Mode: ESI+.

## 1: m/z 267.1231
249.1125 100 C14H17O4+ loss of H2O
231.1017 96 C14H15O3+ loss of 2 H2O
149.0962 75 C10H13O+ loss of C4H6O4
221.1176 34 C13H17O3+ loss of CH2O2
203.1070 17 C13H15O2+ loss of CH2O2 + H2O
70.0946 16
223.1333 13 C13H19O3+ loss of CO2
70.0787 13
70.0758 11
163.1115 10 C11H15O+ loss of C3H4O4
205.1229 10
70.0831 10
70.0900 10
70.1019 9
194.8194 8
70.0637 7
120.0769 6
187.1109 6 C13H15O+ loss of CH4O4
70.0685 6
167.1063 6 C10H15O2+ loss of C4H4O3
94.8753 6
262.7554 5
70.0722 5
194.8422 5
142.9012 5
168.1625 4
70.0584 4
194.8973 4
-> C14H19O5+; most likely C14H18O5 as [M+H]+. No structure assigned. Estimated probability 0.83. Eluted at 373 s.

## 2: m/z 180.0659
105.0334 100 C7H5O+ loss of C2H5NO2
162.0550 23 C9H8NO2+ loss of H2O
70.0600 8
70.0764 7
70.0799 6
70.0710 5
70.0932 5
70.0546 5
70.0876 4
70.0990 4
70.9212 3
120.0935 3
-> [M+H]+ of C9H9NO3; a weak lead is Hippuric acid, O=C(O)CNC(=O)c1ccccc1 or something close to it. Class: Benzene and substituted derivatives. Estimated probability 0.64. Eluted at 390 s.
Possible structures for C9H9NO3 [M+H]+ (probability): Hippuric acid, O=C(O)CNC(=O)c1ccccc1 0.36 | something else 0.64

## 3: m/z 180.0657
105.0333 100 C7H5O+ loss of C2H5NO2
162.0548 25 C9H8NO2+ loss of H2O
70.1019 10
70.0837 6
70.0880 6
120.0797 5
70.9213 4
70.0712 3
-> [M+H]+ of C9H9NO3; best candidate, uncertain: Hippuric acid, O=C(O)CNC(=O)c1ccccc1. Class: Benzene and substituted derivatives. Estimated probability 0.57. Eluted at 485 s.
Possible structures for C9H9NO3 [M+H]+ (probability): Hippuric acid, O=C(O)CNC(=O)c1ccccc1 0.57 | something else 0.43

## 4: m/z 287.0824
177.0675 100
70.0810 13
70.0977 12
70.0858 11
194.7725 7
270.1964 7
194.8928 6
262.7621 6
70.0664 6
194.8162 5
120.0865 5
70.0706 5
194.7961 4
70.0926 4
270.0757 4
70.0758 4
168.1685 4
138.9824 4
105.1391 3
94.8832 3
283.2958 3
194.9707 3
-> Candidate ion formulas, none certain: C16H16O3P+ (18% of fragment height). Eluted at 323 s.

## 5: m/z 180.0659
105.0334 100 C7H5O+ loss of C2H5NO2
162.0550 21 C9H8NO2+ loss of H2O
94.8894 4
120.0947 4
134.0593 3
168.1659 3
-> [M+H]+ of C9H9NO3; best candidate, uncertain: Hippuric acid, O=C(O)CNC(=O)c1ccccc1. Estimated probability 0.58. Eluted at 536 s.
Possible structures for C9H9NO3 [M+H]+ (probability): Hippuric acid, O=C(O)CNC(=O)c1ccccc1 0.58 | something else 0.42

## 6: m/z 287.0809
177.0676 100 C7H14O3P+ loss of C2H7O3P
70.0260 14
70.0018 14
70.0307 13
70.0183 13
70.0588 13
70.0061 10
70.0766 10
70.0115 9
70.0489 9
270.1551 8
70.1036 7
70.0389 7
69.9892 7
70.0452 6
120.0687 6
69.9854 5
70.0865 5
94.8682 5
130.1528 5
130.1732 5
262.7586 5
130.1585 5
70.9216 5
70.0936 5
262.7791 4
142.8936 4
69.9946 4
-> Tentative composition C9H21O6P2+. This scan alone may not settle the call. Estimated probability 0.72. Eluted at 71 s.
Possible structures for C9H20O6P2 [M+H]+ (probability): CCC1(COP(C)(=O)OC)COP(C)(=O)OC1 0.24 | something else 0.76

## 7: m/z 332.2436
255.1597 100
273.1698 97 C14H25O5+ loss of C3H9N
145.0497 81 C6H9O4+ loss of C11H25NO
153.1274 77 C10H17O+ loss of C7H17NO4
85.0283 35 C4H5O2+
135.1169 27 C10H15+ loss of C7H19NO5
171.1380 24 C10H19O2+ loss of C7H15NO3
270.1789 13
262.7474 10
194.7680 9
194.8375 8
194.9827 8
194.9032 8
103.0390 8 C4H7O3+
194.7978 8
194.8114 7
120.0797 7 C8H10N+
144.1031 7
194.9410 7
94.8780 6
172.9155 5
322.0667 5
321.9854 5
168.1589 5
195.0616 5
194.9278 5
322.1681 5
282.9173 4
-> The ion is C17H34NO5+. Estimated probability 0.92. Eluted at 440 s.

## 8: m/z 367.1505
247.1079 100 C13H15N2O3+ loss of C4H8O4
229.0974 91 C13H13N2O2+ loss of C4H10O5
340.9281 57
271.1077 27 C15H15N2O3+ loss of C2H8O4
349.1412 25
343.2004 20
270.2088 19
262.7612 18
331.1291 18 C17H19N2O5+ loss of 2 H2O
352.9221 18
230.0806 16 C13H12NO3+ loss of C4H11NO4
120.0926 13 C9H12+•
94.8877 13
350.1240 12
142.9196 11
194.8025 11
321.6807 11
348.9211 11
172.9315 10
194.7758 10
188.0710 10 C11H10NO2+ loss of C6H13NO5
215.0797 10
205.0968 9 C11H13N2O2+ (piece *c1[nH]c2ccccc2c1CC(N)C(=O)O)
296.1004 9
321.8275 8
168.1684 8
283.1081 8 C16H15N2O3+ loss of CH8O4
-> [M+H]+ of C17H22N2O7, probably Tryptophan 2-C-mannoside, NC(Cc1c(C2OC(CO)C(O)C(O)C2O)[nH]c2ccccc12)C(=O)O. Estimated probability 0.79. Eluted at 121 s.
Possible structures for C17H22N2O7 [M+H]+ (probability): Tryptophan 2-C-mannoside, NC(Cc1c(C2OC(CO)C(O)C(O)C2O)[nH]c2ccccc12)C(=O)O 0.79 | something else 0.21

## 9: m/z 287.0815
177.0675 100 C7H14O3P+ loss of C2H7O3P
70.0734 12
70.0614 12
70.0440 8
262.7536 7
70.0837 7
194.7915 7
70.0798 7
70.0471 6
70.1013 6
194.8695 6
270.1938 5
70.0399 4
70.0909 4
70.9214 4
168.1625 4
120.0875 3
-> Tentative composition C9H21O6P2+. This scan alone may not settle the call. Estimated probability 0.68. Eluted at 275 s.
Possible structures for C9H20O6P2 [M+H]+ (probability): CCC1(COP(C)(=O)OC)COP(C)(=O)OC1 0.24 | something else 0.76

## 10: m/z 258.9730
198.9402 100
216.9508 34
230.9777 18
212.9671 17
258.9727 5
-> Likely inorganic or metal-containing ion. Estimated probability 0.80. Eluted at 50 s.

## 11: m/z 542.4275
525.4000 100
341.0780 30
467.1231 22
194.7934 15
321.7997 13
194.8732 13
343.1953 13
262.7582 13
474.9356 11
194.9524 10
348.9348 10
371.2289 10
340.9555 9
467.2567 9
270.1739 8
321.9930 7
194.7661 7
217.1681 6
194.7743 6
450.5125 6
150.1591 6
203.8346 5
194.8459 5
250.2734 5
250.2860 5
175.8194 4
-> Tentative composition C28H56N5O5+. Much of the strong signal is not assigned to this ion. Eluted at 672 s.

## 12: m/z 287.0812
177.0675 100 C7H14O3P+ loss of C2H7O3P
70.0603 16
70.0259 11
70.0302 11
190.9866 10 C2H9O6P2+ loss of C7H12
70.0545 10
120.0773 10
70.1024 10
70.0720 9
270.1736 9
190.9747 9
191.0159 8
70.0215 8
70.0889 8
262.7540 8
194.8303 7
70.0088 6
168.1616 6
70.0644 6
94.8762 6
70.0487 6
70.0789 5
70.0143 5
70.0386 5
70.0952 5
138.9780 4
281.7461 4
194.9082 3
-> Tentative composition C9H21O6P2+. This scan alone may not settle the call. Estimated probability 0.51. Eluted at 125 s.
Possible structures for C9H20O6P2 [M+H]+ (probability): CCC1(COP(C)(=O)OC)COP(C)(=O)OC1 0.17 | something else 0.83

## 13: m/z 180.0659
105.0334 100 C7H5O+ loss of C2H5NO2
162.0551 22 C9H8NO2+ loss of H2O
69.9904 9
70.0243 8
69.9970 8
70.0066 7
70.0366 6
69.9732 6
70.0530 6
130.1334 6
130.1754 6
70.0136 5
120.0886 5
70.0846 5
70.0634 5
70.0680 5
70.0098 5
70.0292 4 C3H4NO+ loss of C6H6O2
69.9695 4
94.8853 4
134.0604 4
70.0704 4
70.0802 4
70.0022 4
70.0411 3
70.9217 3
-> C9H10NO3+; most likely C9H9NO3 as [M+H]+. No structure assigned. This scan alone may not settle the call. Estimated probability 0.89. Eluted at 3 s.
Possible structures for C9H9NO3 [M+H]+ (probability): Hippuric acid, O=C(O)CNC(=O)c1ccccc1 0.35 | something else 0.65

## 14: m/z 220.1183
202.1073 100 C9H16NO4+ loss of H2O
90.0548 33 C3H8NO2+ loss of C6H10O3
184.0968 33 C9H14NO3+ loss of 2 H2O
174.1124 6 C8H16NO3+ loss of CH2O2
116.0341 5 C4H6NO3+ (piece *C(=O)NCCC(=O)O)
72.0442 4
-> [M+H]+ of C9H17NO5, probably pantothenic acid, CC(C)(CO)C(O)C(=O)NCCC(=O)O. Class: Organooxygen compounds. Estimated probability 0.79. Eluted at 160 s.
Possible structures for C9H17NO5 [M+H]+ (probability): pantothenic acid, CC(C)(CO)C(O)C(=O)NCCC(=O)O 0.79 | CC(C)(CO)C(O)C(=O)OCCC(N)=O 0.03 | something else 0.18

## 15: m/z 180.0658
105.0334 100 C7H5O+ benzoyl
162.0553 24 C9H8NO2+ loss of H2O
70.1005 7
168.1688 3
70.0946 3
-> [M+H]+ of C9H9NO3, probably Hippuric acid, O=C(O)CNC(=O)c1ccccc1. This scan alone may not settle the call. Estimated probability 0.70. Eluted at 437 s.
Possible structures for C9H9NO3 [M+H]+ (probability): Hippuric acid, O=C(O)CNC(=O)c1ccccc1 0.70 | something else 0.30

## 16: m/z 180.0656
105.0333 100 C7H5O+ loss of C2H5NO2
162.0551 22 C9H8NO2+ loss of H2O
120.0825 10
70.0924 9
70.0877 8
70.0981 7
70.9213 7
70.0811 6
94.8797 6
168.1510 5
70.0763 5
176.9247 4
109.8812 4
113.9333 3
94.8848 3
-> [M+H]+ of C9H9NO3; a weak lead is Hippuric acid, O=C(O)CNC(=O)c1ccccc1 or something close to it. Class: Benzene and substituted derivatives. Estimated probability 0.62. Eluted at 582 s.
Possible structures for C9H9NO3 [M+H]+ (probability): Hippuric acid, O=C(O)CNC(=O)c1ccccc1 0.35 | something else 0.65

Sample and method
Organism or sample type: Homo sapiens
Acquired on: LTQ Orbitrap
Time: 30 min
Treatment: blueberry (Vaccinium corymbosum) supplement
Method: positive ionization, DDA, LTQ Orbitrap
Material: urine
Dataset: FBMN Bilberry Blueberry Intervention Human Trial Urine
Repository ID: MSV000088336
